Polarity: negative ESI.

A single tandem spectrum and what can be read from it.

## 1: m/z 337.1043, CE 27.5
[[59.0138, 12] C2H3O2-; [71.0138, 19] C3H3O2-; [73.0297, 5] C3H5O2-; [85.0297, 19] C4H5O2-; [87.0088, 5] C3H3O3-; [93.0347, 12] C6H5O-; [101.0245, 9] C4H5O3-; [113.0243, 9] C5H5O3-; [119.0503, 8] C8H7O-; [134.0474, 5]; [135.0456, 9] C8H7O2-; [135.8375, 4]; [161.0458, 39] C6H9O5-; [173.0457, 8] C7H9O5-; [191.0564, 100] C7H11O6-; [237.0573, 5]; [249.1492, 6]; [293.0457, 15]]
Interpretation: Ion formula probably C15H17N2O7-.
